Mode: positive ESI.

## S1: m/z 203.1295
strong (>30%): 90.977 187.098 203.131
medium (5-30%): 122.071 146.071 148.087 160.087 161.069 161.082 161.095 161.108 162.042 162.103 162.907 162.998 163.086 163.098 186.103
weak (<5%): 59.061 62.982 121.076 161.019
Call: Mass differences fit NH3 to 186.103, C3H6 to 161.082. By mass alone: 59.061 C2H7N2+. Formula: undetermined. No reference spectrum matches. Retention 6.7 min.

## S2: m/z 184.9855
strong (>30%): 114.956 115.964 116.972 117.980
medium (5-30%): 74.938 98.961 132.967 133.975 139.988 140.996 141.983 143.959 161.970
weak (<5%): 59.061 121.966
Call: Reads as inorganic or metal-containing ion. Retention 6.7 min.

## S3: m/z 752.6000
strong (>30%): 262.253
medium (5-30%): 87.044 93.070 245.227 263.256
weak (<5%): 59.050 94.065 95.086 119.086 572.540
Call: Probably HexCer 38:3;O2, C44H81NO8, as [M+H]+. Retention 6.8 min.
Peaks: 59.050: C3H7O+ | 87.044: C4H7O2+ | 93.070: C7H9+ | 94.065: C6H8N+ | 95.086: C7H11+ | 119.086: C9H11+ | 245.227: C18H29+ | 262.253: C18H32N+ | 572.540: C38H70NO2+

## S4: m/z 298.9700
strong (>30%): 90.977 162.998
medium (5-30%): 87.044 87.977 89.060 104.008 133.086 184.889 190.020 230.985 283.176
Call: By mass alone: 89.060 C4H9O2+, 87.044 C4H7O2+. Formula: undetermined. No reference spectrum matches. Retention 6.8 min.

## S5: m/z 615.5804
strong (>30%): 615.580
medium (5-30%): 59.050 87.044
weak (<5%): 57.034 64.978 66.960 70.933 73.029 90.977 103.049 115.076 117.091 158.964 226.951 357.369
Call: Likely CCCCCCCCCCCCCCCCCC(=O)NCCNC(=O)CCCCCCCCCCCCCCCCC or a close isomer (C38H76N2O2, [M+Na]+). Class: Fatty Acyls. This ion alone may not settle the call. Retention 6.8 min.
Peaks: 57.034: C3H5O+ | 59.050: C3H7O+ | 73.029: C3H5O2+ | 87.044: C4H7O2+ | 103.049: C3H7N2O2+ | 115.076: C6H11O2+ | 117.091: C6H13O2+ | 615.580: C38H76N2NaO2+ precursor

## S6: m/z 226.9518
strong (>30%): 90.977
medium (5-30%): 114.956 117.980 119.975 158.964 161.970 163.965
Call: Reads as inorganic or metal-containing ion. Retention 6.8 min.

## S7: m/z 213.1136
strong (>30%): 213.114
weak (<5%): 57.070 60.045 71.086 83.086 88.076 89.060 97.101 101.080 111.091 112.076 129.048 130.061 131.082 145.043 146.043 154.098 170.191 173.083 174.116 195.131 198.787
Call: Ion formula probably C12H13N4+. This ion alone may not settle the call. Retention 6.8 min.

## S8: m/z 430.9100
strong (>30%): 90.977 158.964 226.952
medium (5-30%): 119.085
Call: Reads as inorganic or metal-containing ion. Retention 6.8 min.

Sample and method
Species: Homo sapiens
Mass spectrometer: Q Exactive
Method: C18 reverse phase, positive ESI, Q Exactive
Material: arm skin swab
Extract: ethanol-water (9:1)
Time: day 5
Tags: SEED, untargeted metabolomics, fecal
Accession: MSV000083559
